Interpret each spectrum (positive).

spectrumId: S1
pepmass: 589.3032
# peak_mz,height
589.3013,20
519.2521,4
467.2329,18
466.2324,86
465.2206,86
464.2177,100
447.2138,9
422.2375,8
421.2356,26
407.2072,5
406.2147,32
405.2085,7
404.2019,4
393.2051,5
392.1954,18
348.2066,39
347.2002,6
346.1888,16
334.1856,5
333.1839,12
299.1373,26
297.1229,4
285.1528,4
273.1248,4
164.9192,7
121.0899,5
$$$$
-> C33H41N4O6+; most likely C33H40N4O6 as [M+H]+. No structure assigned. Class: Tetrapyrroles and derivatives. (p = 0.86). RT 274 s.
Candidates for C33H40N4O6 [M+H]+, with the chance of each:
- CC=C1C(=CC2=NC(=Cc3[nH]c(CC4NC(=O)C(CC)=C4C)c(C)c3CCC(=O)O)C(CCC(=O)O)=C2C)NC(=O)C1C (in silico) 13%
- not listed 87%
Annotated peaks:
- 297.1229 C17H17N2O3+
- 299.1373 C17H19N2O3+
- 333.1839 C23H25O2+
- 346.1888 C22H24N3O+
- 347.2002 C24H27O2+
- 405.2085 C20H29N4O5+
- 406.2147 C29H28NO+
- 447.2138 C28H31O5+
- 464.2177 C31H30NO3+
- 465.2206 C26H31N3O5+•
- 589.3013 precursor

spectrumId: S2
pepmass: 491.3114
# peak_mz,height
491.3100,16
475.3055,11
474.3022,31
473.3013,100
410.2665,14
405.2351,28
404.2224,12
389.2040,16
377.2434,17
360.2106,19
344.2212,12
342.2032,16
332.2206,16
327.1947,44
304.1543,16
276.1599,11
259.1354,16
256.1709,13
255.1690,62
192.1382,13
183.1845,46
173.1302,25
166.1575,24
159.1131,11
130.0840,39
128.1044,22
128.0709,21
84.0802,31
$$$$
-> Ion formula probably C27H43N2O6+. A better scan would help confirm this. (p = 0.61). RT 289 s.
Annotated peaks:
- 84.0802 C5H10N+
- 166.1575 C11H20N+
- 173.1302 C13H17+
- 183.1845 C11H23N2+
- 255.1690 C13H23N2O3+
- 327.1947 C21H27O3+
- 332.2206 C20H30NO3+
- 342.2032 C21H28NO3+
- 344.2212 C21H30NO3+
- 377.2434 C26H33O2+
- 389.2040 C21H29N2O5+
- 405.2351 C22H33N2O5+ loss of C5H10O
- 410.2665 C26H36NO3+ loss of CH7NO3
- 491.3100 precursor

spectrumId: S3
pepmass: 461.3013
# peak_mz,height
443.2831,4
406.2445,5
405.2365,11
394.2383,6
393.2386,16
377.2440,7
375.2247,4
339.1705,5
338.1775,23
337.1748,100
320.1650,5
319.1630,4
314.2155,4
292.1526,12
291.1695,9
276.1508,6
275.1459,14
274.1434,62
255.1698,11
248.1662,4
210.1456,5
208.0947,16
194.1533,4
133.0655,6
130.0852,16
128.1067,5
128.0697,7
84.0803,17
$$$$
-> C26H41N2O5+; most likely C26H40N2O5 as [M+H]+. No structure assigned. (p = 0.85). RT 294 s.
Annotated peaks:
- 84.0803 C5H10N+
- 128.0697 C6H10NO2+
- 128.1067 C7H14NO+
- 130.0852 C6H12NO2+
- 194.1533 C12H20NO+
- 208.0947 C11H14NO3+
- 255.1698 C13H23N2O3+
- 274.1434 C16H20NO3+
- 291.1695 C16H23N2O3+
- 292.1526 C16H22NO4+
- 319.1630 C17H23N2O4+
- 337.1748 C17H25N2O5+
- 405.2365 C22H33N2O5+ loss of C4H8

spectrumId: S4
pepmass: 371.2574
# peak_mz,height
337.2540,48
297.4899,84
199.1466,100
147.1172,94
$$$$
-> Composition C24H35O3+; not identified further. A better scan would help confirm this. RT 345 s.

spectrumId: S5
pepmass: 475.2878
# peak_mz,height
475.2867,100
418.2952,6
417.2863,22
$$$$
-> Ion formula probably C22H44NaO9+. A better scan would help confirm this. RT 351 s.

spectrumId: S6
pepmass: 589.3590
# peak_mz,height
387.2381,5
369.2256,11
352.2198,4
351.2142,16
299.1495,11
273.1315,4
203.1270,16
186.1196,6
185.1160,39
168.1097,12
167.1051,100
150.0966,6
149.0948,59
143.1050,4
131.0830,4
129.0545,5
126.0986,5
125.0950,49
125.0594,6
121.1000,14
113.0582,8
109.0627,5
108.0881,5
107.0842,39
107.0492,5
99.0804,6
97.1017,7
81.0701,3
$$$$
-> By mass alone: 125.0594 C7H9O2+, 121.1000 C9H13+, 107.0842 C8H11+, 99.0804 C6H11O+. RT 358 s.

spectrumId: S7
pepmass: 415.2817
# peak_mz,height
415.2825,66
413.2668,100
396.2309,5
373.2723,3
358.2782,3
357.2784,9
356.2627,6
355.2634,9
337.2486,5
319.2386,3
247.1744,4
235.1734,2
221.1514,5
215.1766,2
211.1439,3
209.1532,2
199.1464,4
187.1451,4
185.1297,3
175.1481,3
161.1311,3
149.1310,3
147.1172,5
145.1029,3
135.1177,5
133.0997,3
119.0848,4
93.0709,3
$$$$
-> Ranked ion formulas (unconfirmed): C26H39O4+, score 0.17. RT 360 s.

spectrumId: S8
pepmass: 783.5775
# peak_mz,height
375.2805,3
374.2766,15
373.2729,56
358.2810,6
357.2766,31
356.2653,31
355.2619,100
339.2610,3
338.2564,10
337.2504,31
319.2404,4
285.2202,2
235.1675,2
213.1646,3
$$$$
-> [M+H]+ of C48H78O8; a weak lead is CC(CCC(=O)O)C1CCC2C3C(O)CC4CC(OC(=O)CCC(C)C5CCC6C7C(O)CC8CC(O)CCC8(C)C7CC(O)C56C)CCC4(C)C3CCC12C or something close to it. (p = 0.51). RT 361 s.
Candidates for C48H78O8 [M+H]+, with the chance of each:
- CC(CCC(=O)O)C1CCC2C3C(O)CC4CC(OC(=O)CCC(C)C5CCC6C7C(O)CC8CC(O)CCC8(C)C7CC(O)C56C)CCC4(C)C3CCC12C 38%
- CC(CCC(=O)OC1CCC2(C)C(C1)CC(O)C1C2CC(O)C2(C)C(C(C)CCC(=O)O)CCC12)C1CCC2C3CCC4CC(O)CCC4(C)C3CC(O)C12C 10%
- CC(CCC(=O)OC1CCC2(C)C(C1)CC(O)C1C2CC(O)C2(C)C(C(C)CCC(=O)O)CCC12)C1CCC2C3C(O)CC4CC(O)CCC4(C)C3CCC12C 7%
- not listed 45%
Annotated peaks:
- 337.2504 C24H33O+
- 355.2619 C24H35O2+
- 357.2766 C24H37O2+
- 373.2729 C24H37O3+

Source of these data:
Sample origin: Mus musculus
Instrument: maXis
Time: post-injection day 1
Extract: 50% methanol
Genotype: ChAT-Cre
Method: C18 UHPLC maXis positive
Material: fecal pellet
Treatment: control (no stimulation)
Latitude and longitude as deposited: 34.15 N, 118.14 W
Project: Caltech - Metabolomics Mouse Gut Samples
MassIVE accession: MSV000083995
